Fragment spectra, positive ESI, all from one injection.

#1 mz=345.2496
<345.250, 100> C16H33N4O4+ (precursor)
<114.066, 41> C4H8N3O+
<327.239, 14>
<84.056, 9> C3H6N3+
<208.145, 9>
<226.155, 7> C11H20N3O2+
<309.228, 5>
<74.097, 4> C4H12N+
<96.056, 3> C4H6N3+
<98.072, 3> C4H8N3+
<148.112, 2> C10H14N+
<57.071, 2> C4H9+
<112.051, 2> C4H6N3O+
<190.134, 2>
Likely formula C16H32N4O4 ([M+H]+, ion C16H33N4O4+). It comes off at 3.0 min.

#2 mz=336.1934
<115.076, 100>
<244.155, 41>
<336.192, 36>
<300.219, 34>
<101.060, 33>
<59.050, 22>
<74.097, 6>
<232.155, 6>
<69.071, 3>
Losses from the precursor: HCl to 300.219. By mass alone: 115.076 C6H11O2+, 101.060 C5H9O2+, 74.097 C4H12N+. It comes off at 4.3 min.

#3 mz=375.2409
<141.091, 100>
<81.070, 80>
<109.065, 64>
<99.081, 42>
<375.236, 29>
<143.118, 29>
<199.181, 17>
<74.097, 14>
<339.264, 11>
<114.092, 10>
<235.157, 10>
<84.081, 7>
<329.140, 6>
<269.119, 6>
Tentative formulas, best first: C19H36ClN2O3+ (score 0.09, explains 68%). Losses from the precursor: HCl to 339.264. By mass alone: 143.118 C7H15N2O+, 141.091 C8H13O2+, 114.092 C6H12NO+, 109.065 C7H9O+, 99.081 C6H11O+, 84.081 C5H10N+, 81.070 C6H9+. It comes off at 4.2 min.

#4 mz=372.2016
<74.097, 100> C4H12N+
<88.040, 57> C3H6NO2+
<95.086, 23> C7H11+
<175.112, 20> C12H15O+
<203.107, 17> C13H15O2+
<354.196, 13>
<202.122, 13>
<101.060, 11> C5H9O2+
<99.044, 9> C5H7O2+
<319.116, 8>
<147.081, 7> C10H11O+
<57.071, 7> C4H9+
<294.170, 7> C16H24NO4+ loss of C2H6O3
<291.123, 7> C16H19O5+ loss of C2H11NO2
Likely formula C18H29NO7 ([M+H]+, ion C18H30NO7+). It comes off at 3.0 min.

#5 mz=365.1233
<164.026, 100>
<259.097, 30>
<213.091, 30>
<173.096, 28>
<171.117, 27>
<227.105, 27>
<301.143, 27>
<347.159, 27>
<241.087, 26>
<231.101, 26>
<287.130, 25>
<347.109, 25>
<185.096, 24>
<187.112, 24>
By mass alone: 173.096 C12H13O+. It comes off at 3.9 min.

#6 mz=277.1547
<130.086, 100> C6H12NO2+
<120.081, 53> C8H10N+
<277.154, 48> C15H21N2O3+ (precursor)
<70.066, 29> C4H8N+
<189.090, 28>
<231.103, 26> C14H15O3+ loss of CH6N2
<185.096, 21>
<161.096, 20> C11H13O+
<143.086, 19> C11H11+
<171.080, 17> C12H11O+
<217.088, 17>
<124.076, 17> C7H10NO+
<213.090, 16>
<203.105, 15>
Likely formula C15H20N2O3 ([M+H]+, ion C15H21N2O3+). It comes off at 3.1 min.

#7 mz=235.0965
<189.090, 100>
<161.096, 89> C11H13O+ loss of C2H2O3
<147.080, 87> C10H11O+ loss of C3H4O3
<175.074, 84>
<235.098, 83> C13H15O4+ (precursor)
<119.086, 68> C9H11+
<105.070, 65> C8H9+
<133.101, 57> C10H13+
<175.112, 50>
<217.044, 47>
<161.059, 45> C10H9O2+ loss of C3H6O2
<217.084, 44>
<133.065, 44> C9H9O+
<145.101, 44> C11H13+ loss of C2H2O4
Composition C13H15O4+; not identified further. It comes off at 3.5 min.

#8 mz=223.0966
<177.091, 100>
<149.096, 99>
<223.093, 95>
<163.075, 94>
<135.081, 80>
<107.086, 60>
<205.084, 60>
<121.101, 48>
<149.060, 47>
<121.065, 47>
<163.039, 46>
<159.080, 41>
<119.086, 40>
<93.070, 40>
Losses from the precursor: CH2O2 to 177.091, C2H4O2 to 163.075, CH2O2 + H2O to 159.080, C2H2O3 to 149.096. By mass alone: 149.096 C10H13O+, 135.081 C9H11O+, 121.101 C9H13+, 121.065 C8H9O+, 119.086 C9H11+, 107.086 C8H11+, 93.070 C7H9+. It comes off at 3.5 min.

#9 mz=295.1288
<295.129, 100> C14H19N2O5+ (precursor)
<263.109, 70>
<263.140, 55>
<277.117, 47>
<189.090, 39>
<231.100, 36>
<249.120, 32>
<203.104, 28>
<119.086, 26> C9H11+
<175.076, 26> C11H11O2+
<277.155, 24>
<161.096, 23> C11H13O+
<159.081, 21> C11H11O+
<143.086, 20> C11H11+
Composition C14H19N2O5+; not identified further. A better scan would help confirm this. It comes off at 2.6 min.

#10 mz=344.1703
<93.070, 100> C7H9+
<148.112, 88> C10H14N+
<178.071, 83> C6H12NO5+
<100.040, 81> C4H6NO2+
<74.097, 68> C4H12N+
<121.101, 53> C9H13+
<146.045, 43> C5H8NO4+
<132.066, 24> C5H10NO3+
<75.045, 20> C3H7O2+
<111.081, 12> C7H11O+
<219.014, 10>
<91.055, 7> C7H7+
<263.092, 7> C14H15O5+ loss of C2H11NO2
<57.071, 6> C4H9+
Likely formula C16H25NO7 ([M+H]+, ion C16H26NO7+). It comes off at 3.1 min.
Possible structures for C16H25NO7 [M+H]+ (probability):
  COC(=O)CC(O)C(NCC=C(C)CCC=C(C)C(=O)O)C(=O)O (in silico) 0.11
  none of these 0.89

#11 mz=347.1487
<329.108, 100>
<311.099, 52>
<241.122, 36> C16H17O2+
<227.106, 35>
<301.146, 35>
<185.096, 29> C13H13O+
<157.102, 26> C12H13+
<213.091, 25> C14H13O2+
<199.111, 25>
<173.096, 25> C12H13O+
<283.103, 25>
<255.138, 25> C17H19O2+ loss of C2H4O4
<199.075, 24> C13H11O2+
<213.127, 24>
Likely formula C19H22O6 ([M+H]+, ion C19H23O6+). It comes off at 4.3 min.

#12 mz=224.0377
<192.011, 100> C9H6NO2S+ loss of CH4O
<224.038, 65> C10H10NO3S+ (precursor)
<164.017, 35> C8H6NOS+ loss of C2H4O2
<206.120, 4>
Likely formula C10H9NO3S ([M+H]+, ion C10H10NO3S+). It comes off at 4.4 min.

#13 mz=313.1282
<198.124, 100>
<296.197, 81>
<189.091, 56> C12H13O2+
<181.099, 46>
<203.107, 46> C13H15O2+
<175.075, 43> C11H11O2+
<161.096, 42> C11H13O+
<207.102, 41> C12H15O3+
<249.111, 39>
<119.086, 36> C9H11+
<151.075, 36> C9H11O2+
<147.081, 34> C10H11O+
<139.075, 34> C8H11O2+
<235.096, 30>
Likely formula C15H20O7 ([M+H]+, ion C15H21O7+). It comes off at 3.6 min.

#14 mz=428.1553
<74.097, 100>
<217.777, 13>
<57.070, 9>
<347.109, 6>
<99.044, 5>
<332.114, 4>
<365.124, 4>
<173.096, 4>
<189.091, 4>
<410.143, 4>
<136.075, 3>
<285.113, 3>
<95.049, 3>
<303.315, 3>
By mass alone: 74.097 C4H12N+, 57.070 C4H9+. It comes off at 3.2 min.

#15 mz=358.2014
<148.112, 100> C10H14N+
<358.200, 63> C21H28NO4+ (precursor)
<74.097, 53> C4H12N+
<323.110, 5>
<140.107, 4>
<295.117, 4>
<189.091, 4>
<57.071, 4>
<217.086, 4>
<263.091, 4>
<93.070, 4>
<326.178, 3>
<173.095, 3>
<235.097, 3>
Best ion formula, uncertain: C21H28NO4+. It comes off at 3.8 min.

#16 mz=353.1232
<176.038, 100>
<77.006, 56>
<201.091, 42> C13H13O2+
<173.096, 39> C12H13O+
<335.113, 36> C17H19O7+ loss of H2O
<159.081, 36> C11H11O+
<229.085, 35>
<74.097, 34>
<275.093, 31>
<119.086, 31> C9H11+
<289.108, 31> C16H17O5+ loss of CH2O2 + H2O
<215.106, 31>
<247.096, 30>
<219.100, 29>
Best ion formula, uncertain: C17H21O8+. It comes off at 3.7 min.

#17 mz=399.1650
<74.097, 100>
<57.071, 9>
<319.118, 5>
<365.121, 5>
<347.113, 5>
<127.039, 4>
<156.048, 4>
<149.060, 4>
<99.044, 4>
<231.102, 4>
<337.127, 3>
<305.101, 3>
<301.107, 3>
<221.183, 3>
Best ion formula, uncertain: C19H27O9+. Another ion of the same compound would help confirm this. Much of the strong signal is not assigned to this ion. It comes off at 3.5 min.

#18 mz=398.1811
<74.097, 100> C4H12N+
<172.097, 13> C8H14NO3+
<128.071, 9> C6H10NO2+
<57.071, 8> C4H9+
<363.144, 7> C19H23O7+ loss of H2O + NH3
<317.137, 6>
<243.101, 5>
<303.123, 5>
<285.113, 5> C17H17O4+
<107.086, 5> C8H11+
<345.132, 4>
<338.197, 4>
<257.119, 4>
<119.086, 4>
Best ion formula, uncertain: C19H28NO8+. It comes off at 5.0 min.

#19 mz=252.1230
<252.123, 100> C13H18NO4+ (precursor)
<87.045, 74> C4H7O2+
<234.111, 41>
<234.076, 38>
<193.086, 38> C11H13O3+ loss of C2H5NO
<210.150, 37>
<190.086, 35>
<206.117, 34>
<192.101, 28>
<206.081, 26> C11H12NO3+ loss of C2H6O
<192.066, 19> C10H10NO3+ loss of C3H8O
<164.144, 18> C11H18N+ loss of C2O4
<224.128, 15> C12H18NO3+ loss of CO
<220.096, 14>
Likely formula C13H17NO4 ([M+H]+, ion C13H18NO4+). It comes off at 2.8 min.

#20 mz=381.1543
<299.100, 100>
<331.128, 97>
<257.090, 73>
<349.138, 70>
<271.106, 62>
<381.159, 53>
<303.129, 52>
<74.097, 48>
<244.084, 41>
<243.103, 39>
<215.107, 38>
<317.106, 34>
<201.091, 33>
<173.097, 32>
Losses from the precursor: C6H12O6 to 201.091. By mass alone: 74.097 C4H12N+. It comes off at 4.4 min.

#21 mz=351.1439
<319.128, 100>
<333.146, 94>
<333.099, 63>
<259.098, 63> C15H15O4+ loss of C3H8O3
<173.096, 62> C12H13O+
<305.107, 58>
<213.091, 58> C14H13O2+
<159.081, 53> C11H11O+
<199.111, 52>
<241.086, 52> C15H13O3+
<287.093, 50> C16H15O5+ loss of C2H8O2
<215.106, 50> C14H15O2+
<291.132, 50>
<185.096, 49> C13H13O+
Likely formula C18H22O7 ([M+H]+, ion C18H23O7+). It comes off at 2.8 min.

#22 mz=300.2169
<115.076, 100> C6H11O2+
<127.076, 97> C7H11O2+
<69.071, 83> C5H9+
<232.154, 81> C11H22NO4+ loss of C5H8
<155.070, 72> C8H11O3+
<95.050, 56> C6H7O+
<268.118, 40>
<85.065, 40> C5H9O+
<146.081, 34> C6H12NO3+
<101.060, 32> C5H9O2+
<59.050, 19> C3H7O+
<141.055, 17> C7H9O3+
<67.055, 16> C5H7+
<208.098, 15>
Best ion formula, uncertain: C16H30NO4+. It comes off at 3.8 min.

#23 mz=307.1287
<307.126, 100>
<147.092, 93> C9H11N2+
<289.154, 76>
<289.117, 74>
<275.139, 52>
<261.119, 49>
<201.088, 40> C8H13N2O4+
<261.159, 38>
<173.095, 35>
<182.027, 31>
<243.102, 29>
<159.081, 29> C11H11O+
<145.101, 28> C11H13+
<215.104, 27>
Best ion formula, uncertain: C15H19N2O5+. This spectrum alone may not be enough to confirm it. It comes off at 3.1 min.

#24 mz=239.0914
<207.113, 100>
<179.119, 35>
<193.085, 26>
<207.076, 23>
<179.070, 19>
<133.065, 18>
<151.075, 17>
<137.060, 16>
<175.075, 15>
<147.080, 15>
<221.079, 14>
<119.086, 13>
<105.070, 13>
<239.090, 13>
Composition C12H15O5+; not identified further. It comes off at 3.0 min.

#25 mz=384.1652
<74.097, 100> C4H12N+
<57.071, 12> C4H9+
<194.050, 9>
<303.123, 8> C17H19O5+ loss of CH7NO3
<349.129, 7> C18H21O7+ loss of H2O + NH3
<306.099, 5> C15H16NO6+ loss of C3H10O2
<367.138, 4>
<321.133, 4>
<366.113, 4>
<331.118, 4> C18H19O6+ loss of 2 H2O + NH3
<121.065, 4> C8H9O+
<260.098, 4>
<165.091, 4>
<110.060, 4>
Best ion formula, uncertain: C18H26NO8+. It comes off at 3.6 min.

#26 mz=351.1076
<351.110, 100> C17H19O8+ (precursor)
<319.129, 89>
<333.146, 82>
<333.099, 78>
<213.092, 68> C14H13O2+
<159.080, 65> C11H11O+
<305.106, 58>
<143.086, 58> C11H11+
<259.099, 58>
<201.092, 56> C13H13O2+
<231.103, 52>
<291.132, 52>
<305.147, 50>
<287.093, 50>
Likely formula C17H18O8 ([M+H]+, ion C17H19O8+). It comes off at 2.9 min.

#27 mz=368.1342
<74.097, 100> C4H12N+
<350.124, 15> C17H20NO7+ loss of H2O
<304.120, 13>
<286.111, 11>
<332.115, 11> C17H18NO6+ loss of 2 H2O
<276.125, 11>
<57.071, 11> C4H9+
<308.114, 10> C15H18NO6+ loss of C2H4O2
<276.090, 9>
<322.090, 8>
<322.130, 8> C16H20NO6+ loss of CH2O2
<147.080, 8> C10H11O+
<161.097, 8> C11H13O+
<101.060, 7> C5H9O2+
Best ion formula, uncertain: C17H22NO8+. It comes off at 2.4 min.

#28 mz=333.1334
<333.136, 100> C18H21O6+ (precursor)
<287.128, 58> C17H19O4+ loss of CH2O2
<227.106, 58>
<269.119, 48>
<241.122, 47>
<213.091, 42> C14H13O2+
<185.096, 42> C13H13O+
<113.060, 39> C6H9O2+
<157.101, 38> C12H13+
<199.112, 38> C14H15O+
<273.114, 36>
<315.125, 35> C18H19O5+ loss of H2O
<255.102, 33> C16H15O3+ loss of C2H6O3
<159.080, 31> C11H11O+
Likely formula C18H20O6 ([M+H]+, ion C18H21O6+). It comes off at 4.0 min.

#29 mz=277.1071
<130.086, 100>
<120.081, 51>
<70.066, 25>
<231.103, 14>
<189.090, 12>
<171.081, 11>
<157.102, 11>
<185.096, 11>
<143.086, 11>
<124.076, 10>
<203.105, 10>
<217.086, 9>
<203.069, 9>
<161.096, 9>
Losses from the precursor: CH2O2 to 231.103. By mass alone: 157.102 C12H13+, 143.086 C11H11+, 130.086 C6H12NO2+, 124.076 C7H10NO+, 120.081 C8H10N+. It comes off at 3.1 min.

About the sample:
Source given for the study: environmental samples
MS platform: Q Exactive HF
Preparation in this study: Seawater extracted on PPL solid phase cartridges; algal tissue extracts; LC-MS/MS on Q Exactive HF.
Water position: Benthos
Material: seawater dissolved organic matter
Extract: PPL solid phase extraction
Setting: kelp forest site 1
Study: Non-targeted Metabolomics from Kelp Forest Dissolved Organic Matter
